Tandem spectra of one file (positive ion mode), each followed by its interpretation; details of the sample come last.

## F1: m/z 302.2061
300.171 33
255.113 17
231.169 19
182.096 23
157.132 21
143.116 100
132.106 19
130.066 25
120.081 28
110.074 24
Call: Unknown. tR 150 s.

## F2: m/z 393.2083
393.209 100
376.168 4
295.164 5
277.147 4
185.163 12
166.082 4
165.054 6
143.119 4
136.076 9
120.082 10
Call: Small ions: 143.119 C7H15N2O+. tR 190 s.

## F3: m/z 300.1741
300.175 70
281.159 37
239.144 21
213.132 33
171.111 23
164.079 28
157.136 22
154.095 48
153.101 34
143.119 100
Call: Small ions: 143.119 C7H15N2O+. tR 147 s.

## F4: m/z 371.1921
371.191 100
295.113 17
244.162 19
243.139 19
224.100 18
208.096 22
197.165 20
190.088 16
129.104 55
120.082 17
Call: Small ions: 120.082 C8H10N+. Possible markers: 120.082 (phenylalanine immonium). tR 121 s.

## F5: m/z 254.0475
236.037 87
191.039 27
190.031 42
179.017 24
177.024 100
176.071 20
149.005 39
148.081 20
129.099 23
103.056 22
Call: Best ion formula, uncertain: C11H12NO4S+. tR 209 s.

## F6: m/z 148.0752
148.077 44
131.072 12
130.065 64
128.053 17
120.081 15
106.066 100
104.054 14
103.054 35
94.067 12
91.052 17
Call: Neutral losses: H2O to 130.065, CH3NO to 103.054. Ranked ion formulas (unconfirmed): C9H10NO+, score 0.97. If right, neutral C9H9NO, [M+H]+. Assuming C9H10NO+: peaks explained: 130.065 C9H8N+, 120.081 C8H10N+, 106.066 C7H8N+, 103.054 C8H7+. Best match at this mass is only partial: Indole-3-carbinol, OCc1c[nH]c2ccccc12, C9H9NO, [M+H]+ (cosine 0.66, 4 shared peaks). tR 231 s.

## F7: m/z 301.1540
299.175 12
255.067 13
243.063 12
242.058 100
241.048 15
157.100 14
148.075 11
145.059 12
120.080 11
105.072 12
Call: Best ion formula, uncertain: C17H21N2O3+. This scan alone may not settle the call. Some main peaks are unassigned, so the spectrum may be mixed. tR 238 s.

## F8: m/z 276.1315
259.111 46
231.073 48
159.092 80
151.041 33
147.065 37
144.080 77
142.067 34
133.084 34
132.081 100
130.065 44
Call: Neutral losses: C2H7N to 231.073. Small ions: 144.080 C10H10N+, 132.081 C9H10N+. tR 83 s.

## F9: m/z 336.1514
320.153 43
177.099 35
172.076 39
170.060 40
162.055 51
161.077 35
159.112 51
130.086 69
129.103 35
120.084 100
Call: No annotation. tR 58 s.

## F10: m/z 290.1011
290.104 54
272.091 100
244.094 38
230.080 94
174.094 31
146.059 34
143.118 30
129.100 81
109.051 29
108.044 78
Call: Best ion formula, uncertain: C15H16NO5+. tR 135 s.

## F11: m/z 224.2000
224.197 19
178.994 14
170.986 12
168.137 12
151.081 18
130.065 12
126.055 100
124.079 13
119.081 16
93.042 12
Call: Neutral losses: C4H8 to 168.137. tR 98 s.

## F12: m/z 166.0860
121.084 9
120.081 100 C8H10N+
118.065 4 C8H8N+
104.058 12
103.055 98 C8H7+
102.047 4
93.070 4
91.054 4 C7H7+
Call: [M+H]+ of C9H11NO2; best candidate, uncertain: Phenylalanine, NC(Cc1ccccc1)C(=O)O. Estimated probability 0.67. tR 32 s.
Structure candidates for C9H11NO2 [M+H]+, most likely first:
Phenylalanine, NC(Cc1ccccc1)C(=O)O (67%)
not listed (33%)

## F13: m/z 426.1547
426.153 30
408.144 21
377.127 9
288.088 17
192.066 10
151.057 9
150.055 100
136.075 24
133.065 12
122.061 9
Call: Neutral losses: H2O to 408.144. Ranked ion formulas (unconfirmed): C15H28N3O9S+, score 0.10. tR 233 s.

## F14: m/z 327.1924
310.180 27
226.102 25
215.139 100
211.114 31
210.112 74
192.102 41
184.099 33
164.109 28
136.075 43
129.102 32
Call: Ranked ion formulas (unconfirmed): C16H27N2O5+, score 0.18. tR 177 s.

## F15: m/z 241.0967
213.101 67 C13H13N2O+
196.095 15
195.091 98 C13H11N2+
180.066 17
168.116 14
168.080 100 C12H10N+
167.073 19
155.071 14
119.087 14
105.072 15
Call: C14H13N2O2+; most likely C14H12N2O2 as [M+H]+. No structure assigned. Estimated probability 0.86. tR 221 s.

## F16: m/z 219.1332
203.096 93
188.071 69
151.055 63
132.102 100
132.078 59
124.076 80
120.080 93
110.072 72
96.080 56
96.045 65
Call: Best ion formula, uncertain: C9H19N2O4+. tR 33 s.

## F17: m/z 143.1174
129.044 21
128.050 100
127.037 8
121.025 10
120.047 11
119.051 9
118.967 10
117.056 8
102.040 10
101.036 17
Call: No confident match or formula. tR 204 s.

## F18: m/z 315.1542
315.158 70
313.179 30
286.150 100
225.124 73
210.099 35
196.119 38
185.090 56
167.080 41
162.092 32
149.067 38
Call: Unknown. tR 55 s.

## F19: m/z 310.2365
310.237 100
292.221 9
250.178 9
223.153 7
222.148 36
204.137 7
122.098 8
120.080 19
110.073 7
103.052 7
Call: Ranked ion formulas (unconfirmed): C18H32NO3+, score 0.35. tR 230 s.

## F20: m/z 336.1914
302.183 14
236.162 15 C14H22NO2+
204.055 12
187.139 12
180.101 11 C10H14NO2+
175.043 12
166.085 29 C9H12NO2+
144.078 14
143.117 100 C7H15N2O+
120.080 75 C8H10N+
Call: Tentatively Gly-Leu-Phe, CC(C)CC(NC(=O)CN)C(=O)NC(Cc1ccccc1)C(=O)O or a related isomer (C17H25N3O4, [M+H]+). Estimated probability 0.51. tR 241 s.
Structure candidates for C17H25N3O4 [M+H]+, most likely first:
Gly-Leu-Phe, CC(C)CC(NC(=O)CN)C(=O)NC(Cc1ccccc1)C(=O)O (21%)
Val-Ala-Phe, CC(NC(=O)C(N)C(C)C)C(=O)NC(Cc1ccccc1)C(=O)O (14%)
Ala-Val-Phe, CC(N)C(=O)NC(C(=O)NC(Cc1ccccc1)C(=O)O)C(C)C (6%)
Leu-Gly-Phe, CC(C)CC(N)C(=O)NCC(=O)NC(Cc1ccccc1)C(=O)O (5%)
Gly-Ile-Phe, CCC(C)C(NC(=O)CN)C(=O)NC(Cc1ccccc1)C(=O)O (4%)
not listed (50%)

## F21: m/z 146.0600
146.059 29 precursor
133.046 9
130.045 10
129.049 30
128.049 100 C9H6N+
119.046 12
118.067 8
117.058 26
103.053 10 C8H7+
101.039 19 C8H5+
Call: Best ion formula, uncertain: C9H8NO+. May be an in-source fragment. Estimated probability 0.65. tR 180 s.

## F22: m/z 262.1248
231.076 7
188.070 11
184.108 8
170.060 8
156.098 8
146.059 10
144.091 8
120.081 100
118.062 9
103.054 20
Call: Small ions: 120.081 C8H10N+, 103.054 C8H7+. Possible markers: 120.081 (phenylalanine immonium). tR 105 s.

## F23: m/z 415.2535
367.164 44
262.126 49
261.121 100
190.086 71 C11H12NO2+
185.165 73 C10H21N2O+
133.087 43
129.101 69 C6H13N2O+
120.079 79
110.068 39
107.049 41 C7H7O+
Call: Best ion formula, uncertain: C19H35N4O6+. Another ion of the same compound would help confirm this. Estimated probability 0.65. tR 206 s.

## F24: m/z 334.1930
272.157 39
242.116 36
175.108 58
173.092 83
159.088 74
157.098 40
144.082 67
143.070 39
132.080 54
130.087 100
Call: Small ions: 132.080 C9H10N+, 130.087 C6H12NO2+. tR 74 s.

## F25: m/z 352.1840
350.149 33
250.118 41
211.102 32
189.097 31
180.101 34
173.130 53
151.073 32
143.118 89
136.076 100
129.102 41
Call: Small ions: 136.076 C8H10NO+. Possible markers: 136.076 (tyrosine immonium). tR 153 s.

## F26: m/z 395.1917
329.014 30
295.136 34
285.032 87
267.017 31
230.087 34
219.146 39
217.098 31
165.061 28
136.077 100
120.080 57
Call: Small ions: 120.080 C8H10N+. Possible markers: 120.080 (phenylalanine immonium). tR 104 s.

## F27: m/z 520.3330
503.310 24
247.111 12 C18H15O+
221.139 12 C10H21O5+ (piece *CCOCCOCCOCCOCCO)
197.126 9
188.107 9 C12H14NO+
177.112 38 C8H17O4+ (piece *CCOCCOCCOCCO)
136.075 9
134.090 13
133.086 100 C6H13O3+ (piece *CCOCCOCCO)
120.082 12
Call: Likely undecaethylene glycol, OCCOCCOCCOCCOCCOCCOCCOCCOCCOCCOCCO (C22H46O12, [M+NH4]+). Class: Organooxygen compounds. Estimated probability 0.83. tR 227 s.
Structure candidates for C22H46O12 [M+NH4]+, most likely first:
undecaethylene glycol, OCCOCCOCCOCCOCCOCCOCCOCCOCCOCCOCCO (83%)
not listed (17%)

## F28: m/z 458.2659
415.292 25
307.201 32 C17H27N2O3+
247.182 27
182.117 90 C10H16NO2+
180.102 34 C10H14NO2+
154.085 34 C8H12NO2+
152.071 100 C8H10NO2+
136.112 30 C9H14N+
134.059 45 C8H8NO+
122.096 23 C8H12N+
Call: Best ion formula, uncertain: C25H36N3O5+. Estimated probability 0.56. tR 243 s.

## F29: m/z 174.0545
146.059 55 C9H8NO+
132.044 25 C8H6NO+
129.049 13
128.076 8
128.050 100 C9H6N+
117.055 10
105.052 8
104.053 15
101.040 22
91.056 15
Call: Best ion formula, uncertain: C10H8NO2+. Another ion of the same compound would help confirm this. Estimated probability 0.82. tR 180 s.

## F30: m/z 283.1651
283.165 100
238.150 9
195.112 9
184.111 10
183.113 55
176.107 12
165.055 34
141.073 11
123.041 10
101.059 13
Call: Ranked ion formulas (unconfirmed): C14H23N2O4+, score 0.22. tR 80 s.

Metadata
The study covers: Homo sapiens, Rattus norvegicus
Acquired on: maXis
Preparation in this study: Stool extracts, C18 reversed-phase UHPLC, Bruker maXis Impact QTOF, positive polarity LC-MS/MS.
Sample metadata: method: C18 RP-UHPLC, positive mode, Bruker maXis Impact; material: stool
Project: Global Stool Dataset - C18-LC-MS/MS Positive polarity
Tags: Stool
